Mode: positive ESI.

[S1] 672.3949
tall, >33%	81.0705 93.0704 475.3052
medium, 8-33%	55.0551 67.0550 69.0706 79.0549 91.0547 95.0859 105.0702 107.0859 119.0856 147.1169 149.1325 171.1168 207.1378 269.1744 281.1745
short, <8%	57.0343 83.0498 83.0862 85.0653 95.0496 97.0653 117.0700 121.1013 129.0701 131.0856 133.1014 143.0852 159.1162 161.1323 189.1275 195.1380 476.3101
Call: Likely formula C34H54O12 ([M+NH4]+, ion C34H58NO12+). Confidence 0.87. Energy setting: 27.5.
Peaks:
  55.0551 = C4H7+
  57.0343 = C3H5O+
  67.0550 = C5H7+
  69.0706 = C5H9+
  79.0549 = C6H7+
  81.0705 = C6H9+
  83.0498 = C5H7O+
  83.0862 = C6H11+
  91.0547 = C7H7+
  93.0704 = C7H9+
  95.0496 = C6H7O+
  95.0859 = C7H11+
  97.0653 = C6H9O+
  105.0702 = C8H9+
  107.0859 = C8H11+
  117.0700 = C9H9+
  119.0856 = C9H11+
  121.1013 = C9H13+
  129.0701 = C10H9+
  133.1014 = C10H13+
  147.1169 = C11H15+
  149.1325 = C11H17+
  159.1162 = C12H15+
  161.1323 = C12H17+
  171.1168 = C13H15+
  207.1378 = C13H19O2+
  269.1744 = C15H25O4+
  281.1745 = C16H25O4+
  475.3052 = C28H43O6+

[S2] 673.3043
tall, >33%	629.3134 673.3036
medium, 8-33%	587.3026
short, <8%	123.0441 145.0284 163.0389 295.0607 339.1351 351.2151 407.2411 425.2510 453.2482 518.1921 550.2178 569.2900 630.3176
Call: Tentative composition C30H50NaO15+. Confidence 0.58. Energy setting: 27.5.
Peaks:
  163.0389 = C9H7O3+
  295.0607 = C17H11O5+
  351.2151 = C18H32NaO5+
  407.2411 = C21H36NaO6+
  425.2510 = C21H38NaO7+
  453.2482 = C24H37O8+
  587.3026 = C27H48NaO12+ (loss of C3H2O3)
  629.3134 = C29H50NaO13+ (loss of CO2)
  673.3036 = precursor

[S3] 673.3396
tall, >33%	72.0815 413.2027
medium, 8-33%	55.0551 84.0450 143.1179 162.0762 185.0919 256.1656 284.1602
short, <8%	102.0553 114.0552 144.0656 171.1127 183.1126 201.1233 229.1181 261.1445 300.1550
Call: Low-mass fragments fit 171.1127 C8H15N2O2+, 162.0762 C6H12NO4+, 144.0656 C6H10NO3+, 143.1179 C7H15N2O+, 114.0552 C5H8NO2+, 102.0553 C4H8NO2+, 84.0450 C4H6NO+. Energy setting: 27.5.

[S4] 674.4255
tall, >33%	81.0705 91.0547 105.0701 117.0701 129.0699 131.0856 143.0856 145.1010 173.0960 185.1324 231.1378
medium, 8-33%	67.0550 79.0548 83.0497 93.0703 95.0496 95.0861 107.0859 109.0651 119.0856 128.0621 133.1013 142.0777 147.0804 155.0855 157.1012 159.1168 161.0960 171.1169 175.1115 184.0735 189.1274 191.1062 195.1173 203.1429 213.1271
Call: Tentative composition C38H60NO9+. Confidence 0.77. Energy setting: 27.5.
Peaks:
  67.0550 = C5H7+
  79.0548 = C6H7+
  81.0705 = C6H9+
  83.0497 = C5H7O+
  91.0547 = C7H7+
  93.0703 = C7H9+
  95.0496 = C6H7O+
  95.0861 = C7H11+
  105.0701 = C8H9+
  107.0859 = C8H11+
  109.0651 = C7H9O+
  117.0701 = C9H9+
  119.0856 = C9H11+
  128.0621 = C10H8+•
  129.0699 = C10H9+
  131.0856 = C10H11+
  133.1013 = C10H13+
  142.0777 = C11H10+•
  143.0856 = C11H11+
  145.1010 = C11H13+
  147.0804 = C10H11O+
  155.0855 = C12H11+
  157.1012 = C12H13+
  159.1168 = C12H15+
  161.0960 = C11H13O+
  171.1169 = C13H15+
  173.0960 = C12H13O+
  175.1115 = C12H15O+
  185.1324 = C14H17+
  189.1274 = C13H17O+
  191.1062 = C12H15O2+
  195.1173 = C15H15+
  203.1429 = C14H19O+
  213.1271 = C15H17O+
  231.1378 = C15H19O2+

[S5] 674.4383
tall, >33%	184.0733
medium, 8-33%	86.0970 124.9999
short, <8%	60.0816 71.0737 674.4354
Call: Tentative composition C35H65NO9P+. Class: Glycerophospholipids. Confidence 0.90. Energy setting: 27.5.
Peaks:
  60.0816 = C3H10N+
  86.0970 = C5H12N+
  124.9999 = C2H6O4P+
  184.0733 = C5H15NO4P+
  674.4354 = precursor

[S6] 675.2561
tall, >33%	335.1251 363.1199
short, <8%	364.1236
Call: Tentative formulas, best first: C39H40NaO9+ (score 0.42, explains 95%). Energy setting: 27.5.

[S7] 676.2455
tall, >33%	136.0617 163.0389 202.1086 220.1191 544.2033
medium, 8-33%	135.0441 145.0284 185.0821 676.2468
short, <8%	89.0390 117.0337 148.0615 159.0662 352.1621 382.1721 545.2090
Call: Losses from the precursor: C5H8O4 to 544.2033. Low-mass fragments fit 136.0617 C5H6N5+. Possible markers: 136.0617 (protonated adenine). Energy setting: 27.5.

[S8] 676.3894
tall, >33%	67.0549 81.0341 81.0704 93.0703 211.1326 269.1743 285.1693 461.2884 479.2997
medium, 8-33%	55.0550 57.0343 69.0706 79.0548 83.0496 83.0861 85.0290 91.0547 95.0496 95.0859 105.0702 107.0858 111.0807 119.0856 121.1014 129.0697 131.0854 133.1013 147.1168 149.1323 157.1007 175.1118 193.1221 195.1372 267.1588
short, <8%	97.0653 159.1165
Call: Likely formula C33H54O13 ([M+NH4]+, ion C33H58NO13+). Confidence 0.83. Energy setting: 27.5.
Peaks:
  55.0550 = C4H7+
  57.0343 = C3H5O+
  67.0549 = C5H7+
  69.0706 = C5H9+
  79.0548 = C6H7+
  81.0341 = C5H5O+
  81.0704 = C6H9+
  83.0496 = C5H7O+
  83.0861 = C6H11+
  85.0290 = C4H5O2+
  91.0547 = C7H7+
  93.0703 = C7H9+
  95.0496 = C6H7O+
  95.0859 = C7H11+
  97.0653 = C6H9O+
  105.0702 = C8H9+
  107.0858 = C8H11+
  111.0807 = C7H11O+
  119.0856 = C9H11+
  121.1014 = C9H13+
  129.0697 = C10H9+
  131.0854 = C10H11+
  133.1013 = C10H13+
  147.1168 = C11H15+
  149.1323 = C11H17+
  157.1007 = C12H13+
  159.1165 = C12H15+
  175.1118 = C12H15O+
  193.1221 = C12H17O2+
  211.1326 = C12H19O3+
  267.1588 = C15H23O4+
  269.1743 = C15H25O4+
  285.1693 = C15H25O5+
  479.2997 = C27H43O7+

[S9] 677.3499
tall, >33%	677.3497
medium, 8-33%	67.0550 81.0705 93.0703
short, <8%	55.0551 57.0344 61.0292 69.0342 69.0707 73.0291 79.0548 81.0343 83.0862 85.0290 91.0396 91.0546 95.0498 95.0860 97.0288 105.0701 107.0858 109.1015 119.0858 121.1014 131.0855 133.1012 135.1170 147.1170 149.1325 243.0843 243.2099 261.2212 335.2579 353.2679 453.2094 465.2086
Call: Tentative composition C34H54NaO12+. Confidence 0.63. Energy setting: 27.5.
Peaks:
  55.0551 = C4H7+
  57.0344 = C3H5O+
  61.0292 = C2H5O2+
  67.0550 = C5H7+
  69.0342 = C4H5O+
  69.0707 = C5H9+
  73.0291 = C3H5O2+
  79.0548 = C6H7+
  81.0343 = C5H5O+
  81.0705 = C6H9+
  83.0862 = C6H11+
  85.0290 = C4H5O2+
  91.0396 = C3H7O3+
  91.0546 = C7H7+
  93.0703 = C7H9+
  95.0498 = C6H7O+
  95.0860 = C7H11+
  97.0288 = C5H5O2+
  105.0701 = C8H9+
  107.0858 = C8H11+
  109.1015 = C8H13+
  119.0858 = C9H11+
  121.1014 = C9H13+
  131.0855 = C10H11+
  133.1012 = C10H13+
  135.1170 = C10H15+
  147.1170 = C11H15+
  149.1325 = C11H17+
  243.0843 = C9H16NaO6+
  261.2212 = C18H29O+
  335.2579 = C21H35O3+
  353.2679 = C19H38NaO4+
  453.2094 = C21H34NaO9+
  465.2086 = C22H34NaO9+
  677.3497 = precursor

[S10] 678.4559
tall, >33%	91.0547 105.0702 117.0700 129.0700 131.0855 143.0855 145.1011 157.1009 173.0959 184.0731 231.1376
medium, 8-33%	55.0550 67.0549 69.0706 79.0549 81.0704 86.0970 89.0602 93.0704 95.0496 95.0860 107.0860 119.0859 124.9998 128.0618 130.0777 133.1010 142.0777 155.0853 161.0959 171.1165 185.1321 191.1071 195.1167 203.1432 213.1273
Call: Low-mass fragments fit 171.1165 C13H15+, 161.0959 C11H13O+, 157.1009 C12H13+, 155.0853 C12H11+, 145.1011 C11H13+, 143.0855 C11H11+, 133.1010 C10H13+, 131.0855 C10H11+, 129.0700 C10H9+, 119.0859 C9H11+, 117.0700 C9H9+, 107.0860 C8H11+, 105.0702 C8H9+, 95.0860 C7H11+, 95.0496 C6H7O+, 93.0704 C7H9+, 91.0547 C7H7+, 89.0602 C4H9O2+, 86.0970 C5H12N+, 81.0704 C6H9+. Possible markers: 91.0547 (benzyl or tropylium). Tentative formulas, best first: C38H64NO9+ (score 0.29, explains 96%). Energy setting: 27.5.

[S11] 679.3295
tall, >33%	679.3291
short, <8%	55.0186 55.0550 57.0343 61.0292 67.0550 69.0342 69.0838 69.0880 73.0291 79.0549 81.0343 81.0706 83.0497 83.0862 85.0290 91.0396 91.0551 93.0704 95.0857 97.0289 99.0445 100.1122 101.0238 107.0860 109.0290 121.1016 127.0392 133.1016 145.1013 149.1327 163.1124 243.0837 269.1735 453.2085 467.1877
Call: Low-mass fragments fit 163.1124 C11H15O+, 149.1327 C11H17+, 145.1013 C11H13+, 133.1016 C10H13+, 127.0392 C6H7O3+, 121.1016 C9H13+, 109.0290 C6H5O2+, 107.0860 C8H11+, 101.0238 C4H5O3+, 100.1122 C6H14N+, 99.0445 C5H7O2+, 97.0289 C5H5O2+, 95.0857 C7H11+, 93.0704 C7H9+, 91.0396 C3H7O3+, 85.0290 C4H5O2+, 83.0497 C5H7O+, 79.0549 C6H7+. Energy setting: 27.5.

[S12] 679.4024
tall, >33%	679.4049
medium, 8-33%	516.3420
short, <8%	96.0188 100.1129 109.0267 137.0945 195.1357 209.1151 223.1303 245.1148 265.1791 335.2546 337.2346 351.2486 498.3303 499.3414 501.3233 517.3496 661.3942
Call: Losses from the precursor: C6H10O5 to 517.3496. Energy setting: 27.5.

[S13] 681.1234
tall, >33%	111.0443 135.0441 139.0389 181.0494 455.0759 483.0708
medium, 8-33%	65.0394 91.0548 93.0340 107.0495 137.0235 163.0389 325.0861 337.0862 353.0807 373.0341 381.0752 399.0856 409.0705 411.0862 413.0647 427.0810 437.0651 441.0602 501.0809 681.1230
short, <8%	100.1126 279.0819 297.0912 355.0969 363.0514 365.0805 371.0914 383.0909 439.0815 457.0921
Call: Tentatively Schizotenuin A, O=C(C=Cc1cc(O)c2oc(-c3ccc(O)c(O)c3)c(C(=O)OC(Cc3ccc(O)c(O)c3)C(=O)O)c2c1)OC(Cc1ccc(O)c(O)c1)C(=O)O or a related isomer (C36H28O16, [M+H-2H2O]+). Confidence 0.58. Energy setting: 27.5.
Ranked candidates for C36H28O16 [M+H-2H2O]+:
  Schizotenuin A, O=C(C=Cc1cc(O)c2oc(-c3ccc(O)c(O)c3)c(C(=O)OC(Cc3ccc(O)c(O)c3)C(=O)O)c2c1)OC(Cc1ccc(O)c(O)c1)C(=O)O: 0.15
  none of these: 0.85
Peaks:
  65.0394 = C5H5+
  91.0548 = C7H7+
  93.0340 = C6H5O+
  107.0495 = C7H7O+
  111.0443 = C6H7O2+
  135.0441 = C8H7O2+
  137.0235 = C7H5O3+
  139.0389 = C7H7O3+
  163.0389 = C9H7O3+
  181.0494 = C9H9O4+
  297.0912 = C21H13O2+
  325.0861 = C22H13O3+
  337.0862 = C23H13O3+
  353.0807 = C23H13O4+
  355.0969 = C23H15O4+
  363.0514 = C20H11O7+
  365.0805 = C24H13O4+
  371.0914 = C23H15O5+
  381.0752 = C24H13O5+
  383.0909 = C24H15O5+
  399.0856 = C24H15O6+
  409.0705 = C25H13O6+
  411.0862 = C25H15O6+
  413.0647 = C24H13O7+
  427.0810 = C25H15O7+
  439.0815 = C26H15O7+
  441.0602 = C25H13O8+
  455.0759 = C26H15O8+
  457.0921 = C26H17O8+
  483.0708 = C27H15O9+
  501.0809 = C27H17O10+
  681.1230 = precursor

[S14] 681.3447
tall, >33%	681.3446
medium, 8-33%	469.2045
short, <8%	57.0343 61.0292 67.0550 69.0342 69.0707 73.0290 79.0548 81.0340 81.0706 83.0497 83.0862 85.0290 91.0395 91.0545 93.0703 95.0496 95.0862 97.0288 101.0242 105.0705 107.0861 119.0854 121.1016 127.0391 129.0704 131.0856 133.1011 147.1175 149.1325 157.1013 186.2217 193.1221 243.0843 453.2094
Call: Low-mass fragments fit 157.1013 C12H13+, 149.1325 C11H17+, 147.1175 C11H15+, 133.1011 C10H13+, 131.0856 C10H11+, 129.0704 C10H9+, 127.0391 C6H7O3+, 121.1016 C9H13+, 119.0854 C9H11+, 107.0861 C8H11+, 105.0705 C8H9+, 97.0288 C5H5O2+, 95.0862 C7H11+, 95.0496 C6H7O+, 93.0703 C7H9+, 91.0545 C7H7+, 91.0395 C3H7O3+, 85.0290 C4H5O2+, 83.0497 C5H7O+, 81.0340 C5H5O+, 79.0548 C6H7+, 73.0290 C3H5O2+. Possible markers: 91.0545 (benzyl or tropylium). Energy setting: 27.5.

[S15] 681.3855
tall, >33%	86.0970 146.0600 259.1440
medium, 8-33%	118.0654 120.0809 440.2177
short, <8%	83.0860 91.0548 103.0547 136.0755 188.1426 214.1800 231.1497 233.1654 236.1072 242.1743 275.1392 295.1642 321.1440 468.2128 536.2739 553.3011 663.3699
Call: Low-mass fragments fit 136.0755 C8H10NO+, 120.0809 C8H10N+, 118.0654 C8H8N+, 91.0548 C7H7+, 86.0970 C5H12N+, 83.0860 C6H11+. Possible markers: 86.0970 (leucine or isoleucine immonium). Energy setting: 27.5.

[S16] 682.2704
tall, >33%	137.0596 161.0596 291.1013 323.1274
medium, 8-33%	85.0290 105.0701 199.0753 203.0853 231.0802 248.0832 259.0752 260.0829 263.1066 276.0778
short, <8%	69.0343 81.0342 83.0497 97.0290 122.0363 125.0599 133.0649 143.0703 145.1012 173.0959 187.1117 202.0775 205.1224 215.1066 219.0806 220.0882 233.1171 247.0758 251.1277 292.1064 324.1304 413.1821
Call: Likely formula C32H40O15 ([M+NH4]+, ion C32H44NO15+). Confidence 0.82. Energy setting: 27.5.
Peaks:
  85.0290 = C4H5O2+
  105.0701 = C8H9+
  125.0599 = C7H9O2+
  133.0649 = C9H9O+
  137.0596 = C8H9O2+
  143.0703 = C7H11O3+
  145.1012 = C11H13+
  161.0596 = C10H9O2+
  173.0959 = C12H13O+
  187.1117 = C13H15O+
  199.0753 = C13H11O2+
  203.0853 = C16H11+
  205.1224 = C13H17O2+
  215.1066 = C14H15O2+
  231.0802 = C17H11O+
  233.1171 = C14H17O3+
  248.0832 = C17H12O2+•
  259.0752 = C18H11O2+
  260.0829 = C18H12O2+•
  263.1066 = C18H15O2+
  291.1013 = C19H15O3+
  323.1274 = C20H19O4+
